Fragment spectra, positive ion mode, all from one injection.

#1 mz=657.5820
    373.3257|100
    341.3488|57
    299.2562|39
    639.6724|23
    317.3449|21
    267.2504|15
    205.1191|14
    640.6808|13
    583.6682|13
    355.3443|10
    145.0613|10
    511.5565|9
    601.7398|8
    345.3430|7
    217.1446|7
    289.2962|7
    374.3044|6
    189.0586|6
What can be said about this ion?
Ion formula C43H77O4+; adduct and structure open. This scan alone may not settle the call. Elutes at 54.6 min.

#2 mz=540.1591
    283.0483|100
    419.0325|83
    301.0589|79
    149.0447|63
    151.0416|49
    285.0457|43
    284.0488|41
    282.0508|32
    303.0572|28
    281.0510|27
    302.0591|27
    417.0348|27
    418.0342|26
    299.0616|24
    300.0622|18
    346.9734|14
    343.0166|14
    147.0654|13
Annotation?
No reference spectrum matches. No formula scored well. Low-mass fragments fit 149.0447 C5H9O5+, 147.0654 C6H11O4+. Elutes at 55.6 min.

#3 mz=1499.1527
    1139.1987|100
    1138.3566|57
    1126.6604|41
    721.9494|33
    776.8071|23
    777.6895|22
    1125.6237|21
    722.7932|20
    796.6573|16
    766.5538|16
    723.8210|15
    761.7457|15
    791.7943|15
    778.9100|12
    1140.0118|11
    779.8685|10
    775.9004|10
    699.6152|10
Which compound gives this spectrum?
Tentative composition C82H164NO17P2+. What was isolated is the M+2 isotope of that ion. Elutes at 57.6 min.

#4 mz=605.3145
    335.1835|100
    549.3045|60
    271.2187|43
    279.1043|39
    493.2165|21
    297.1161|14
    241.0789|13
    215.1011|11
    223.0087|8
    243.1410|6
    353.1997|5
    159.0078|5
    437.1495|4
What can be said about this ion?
Ion formula C33H51O6P2+; adduct and structure open. This scan alone may not settle the call. Elutes at 57.7 min.

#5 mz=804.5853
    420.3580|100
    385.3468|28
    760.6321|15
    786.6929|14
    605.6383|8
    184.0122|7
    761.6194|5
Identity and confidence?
Tentative composition C47H83NO7P+. This scan alone may not settle the call. Elutes at 60.4 min.

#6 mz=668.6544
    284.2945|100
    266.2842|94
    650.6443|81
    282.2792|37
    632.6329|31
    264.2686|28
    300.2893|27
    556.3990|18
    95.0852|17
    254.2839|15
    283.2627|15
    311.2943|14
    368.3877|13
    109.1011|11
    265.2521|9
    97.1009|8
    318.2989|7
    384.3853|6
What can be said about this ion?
C42H86NO4+; most likely C42H85NO4 as [M+H]+. No structure assigned. Likely class: Sphingolipids. Elutes at 62.4 min.
Peak assignments: 650.6443 C42H84NO3+ (H2O lost); 632.6329 C42H82NO2+ (2 H2O lost); 368.3877 C24H50NO+; 311.2943 C20H39O2+; 300.2893 C18H38NO2+; 284.2945 C18H38NO+; 283.2627 C18H35O2+; 282.2792 C18H36NO+; 266.2842 C18H36N+; 265.2521 C18H33O+; 264.2686 C18H34N+; 254.2839 C17H36N+; 109.1011 C8H13+; 97.1009 C7H13+; 95.0852 C7H11+

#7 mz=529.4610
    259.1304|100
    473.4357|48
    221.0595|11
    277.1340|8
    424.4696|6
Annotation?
Ion formula C35H61O3+; adduct and structure open. This scan alone may not settle the call. Elutes at 63.2 min.

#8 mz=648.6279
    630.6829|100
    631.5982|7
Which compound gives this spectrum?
Reads as inorganic or metal-containing ion. Elutes at 63.7 min.

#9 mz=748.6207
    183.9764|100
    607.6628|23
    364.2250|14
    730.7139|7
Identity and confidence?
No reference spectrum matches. Tentative formulas, best first: C42H87NO7P+ (60% of fragment height). The first would be C42H86NO7P as [M+H]+. Elutes at 64.7 min.

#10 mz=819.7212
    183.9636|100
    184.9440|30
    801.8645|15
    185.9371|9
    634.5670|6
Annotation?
Tentative composition C47H98N2O6P+. What was isolated is the M+2 isotope of that ion. Elutes at 65.4 min.

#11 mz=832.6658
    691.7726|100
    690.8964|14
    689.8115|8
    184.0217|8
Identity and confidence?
Tentative composition C47H93NO8P+. What was isolated is the M+2 isotope of that ion. Elutes at 66.2 min.

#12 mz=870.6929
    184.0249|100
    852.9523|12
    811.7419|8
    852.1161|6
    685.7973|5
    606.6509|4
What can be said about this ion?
Tentatively the lipid PC 42:2 (C50H97NO8P, [M]+). Elutes at 66.4 min.
Peak assignments: 184.0249 C7H6NO5+

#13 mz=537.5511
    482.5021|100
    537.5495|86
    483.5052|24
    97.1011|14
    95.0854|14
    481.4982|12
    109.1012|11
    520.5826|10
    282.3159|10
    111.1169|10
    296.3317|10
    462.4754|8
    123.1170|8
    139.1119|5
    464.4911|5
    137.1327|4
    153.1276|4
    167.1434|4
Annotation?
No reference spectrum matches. No formula scored well. Low-mass fragments fit 123.1170 C9H15+, 111.1169 C8H15+, 109.1012 C8H13+, 97.1011 C7H13+, 95.0854 C7H11+. Elutes at 67.5 min.

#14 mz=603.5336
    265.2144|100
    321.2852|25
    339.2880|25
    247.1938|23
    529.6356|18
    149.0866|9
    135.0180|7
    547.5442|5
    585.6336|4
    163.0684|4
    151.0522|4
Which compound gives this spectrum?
Tentative composition C39H71O4+. Elutes at 70.5 min.

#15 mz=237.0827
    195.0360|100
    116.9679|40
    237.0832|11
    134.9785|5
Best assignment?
Reads as calcium adduct ion (CaC8H21O3S+). Elutes at 70.9 min.

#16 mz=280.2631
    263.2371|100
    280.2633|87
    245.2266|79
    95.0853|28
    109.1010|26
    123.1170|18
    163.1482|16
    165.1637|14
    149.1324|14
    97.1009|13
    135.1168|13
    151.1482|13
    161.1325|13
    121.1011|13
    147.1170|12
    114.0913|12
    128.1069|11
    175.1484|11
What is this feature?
C18H34NO+; most likely C18H33NO as [M+H]+. No structure assigned. Elutes at 75.0 min.
Peak assignments: 280.2633 C18H34NO+ precursor; 263.2371 C18H31O+ (NH3 lost); 245.2266 C18H29+ (H2O + NH3 lost); 165.1637 C12H21+; 163.1482 C12H19+; 151.1482 C11H19+; 149.1324 C11H17+; 147.1170 C11H15+; 135.1168 C10H15+; 128.1069 C7H14NO+; 123.1170 C9H15+; 121.1011 C9H13+; 114.0913 C6H12NO+; 109.1010 C8H13+; 97.1009 C7H13+; 95.0853 C7H11+

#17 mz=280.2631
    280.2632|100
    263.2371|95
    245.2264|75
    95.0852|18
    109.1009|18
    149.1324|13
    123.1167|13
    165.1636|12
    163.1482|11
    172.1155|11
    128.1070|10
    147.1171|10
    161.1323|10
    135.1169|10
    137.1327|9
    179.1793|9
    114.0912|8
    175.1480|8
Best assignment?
Probably FA 18:2 amide, C18H33NO, as [M+H]+. Elutes at 77.2 min.
Peak assignments: 280.2632 C18H34NO+ precursor; 263.2371 C18H31O+ (NH3 lost); 245.2264 C18H29+ (H2O + NH3 lost); 179.1793 C13H23+; 165.1636 C12H21+; 163.1482 C12H19+; 149.1324 C11H17+; 147.1171 C11H15+; 137.1327 C10H17+; 135.1169 C10H15+; 128.1070 C7H14NO+; 123.1167 C9H15+; 114.0912 C6H12NO+; 109.1009 C8H13+; 95.0852 C7H11+

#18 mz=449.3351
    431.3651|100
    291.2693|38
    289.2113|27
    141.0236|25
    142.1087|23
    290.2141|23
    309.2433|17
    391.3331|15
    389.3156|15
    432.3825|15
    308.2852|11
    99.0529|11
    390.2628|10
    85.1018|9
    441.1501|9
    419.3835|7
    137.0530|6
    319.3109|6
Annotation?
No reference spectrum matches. No formula scored well. Neutral losses: C3H9N to 390.2628, C2H4O2 to 389.3156. Low-mass fragments fit 142.1087 C5H12N5+. Elutes at 77.7 min.

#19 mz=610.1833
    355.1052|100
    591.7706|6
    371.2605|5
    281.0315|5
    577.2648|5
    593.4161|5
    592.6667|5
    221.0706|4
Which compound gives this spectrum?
Reads as siloxane background ion. This scan alone may not settle the call. Elutes at 78.0 min.

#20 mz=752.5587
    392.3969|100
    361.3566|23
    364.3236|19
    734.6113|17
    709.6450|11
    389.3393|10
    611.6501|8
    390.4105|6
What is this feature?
Tentative composition C43H79NO7P+. This scan alone may not settle the call. Much of the strong signal is not assigned to this ion. Elutes at 78.1 min.

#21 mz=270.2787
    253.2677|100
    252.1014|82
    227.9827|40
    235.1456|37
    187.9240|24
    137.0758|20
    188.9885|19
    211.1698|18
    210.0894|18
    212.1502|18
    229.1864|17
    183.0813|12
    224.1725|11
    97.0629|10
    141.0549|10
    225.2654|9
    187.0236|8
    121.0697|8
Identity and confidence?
Tentative composition C17H36NO+. Elutes at 80.1 min.

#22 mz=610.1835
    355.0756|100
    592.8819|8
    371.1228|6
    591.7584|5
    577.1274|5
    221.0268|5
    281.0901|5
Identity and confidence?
Reads as siloxane background ion. This scan alone may not settle the call. Elutes at 81.1 min.

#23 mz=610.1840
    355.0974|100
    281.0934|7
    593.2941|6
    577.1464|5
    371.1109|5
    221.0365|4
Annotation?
Reads as siloxane background ion. This scan alone may not settle the call. Elutes at 82.1 min.

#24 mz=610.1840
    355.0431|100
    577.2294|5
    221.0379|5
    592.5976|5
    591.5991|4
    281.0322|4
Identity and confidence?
Reads as siloxane background ion. This scan alone may not settle the call. Elutes at 83.1 min.

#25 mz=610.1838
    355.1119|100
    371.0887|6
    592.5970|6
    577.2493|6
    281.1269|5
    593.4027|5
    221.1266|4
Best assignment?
Reads as siloxane background ion. This scan alone may not settle the call. Elutes at 84.1 min.

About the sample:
Species: Homo sapiens
MS platform: LTQ Orbitrap Velos
Study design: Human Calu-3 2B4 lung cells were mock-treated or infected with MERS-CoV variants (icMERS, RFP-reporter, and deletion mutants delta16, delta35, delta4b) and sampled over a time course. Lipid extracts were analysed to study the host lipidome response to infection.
Sample: material: Calu-3 2B4 cells; treatment: MERS-CoV delta16 mutant infection; method: lipidomics, positive mode; time: 12 hours
Study: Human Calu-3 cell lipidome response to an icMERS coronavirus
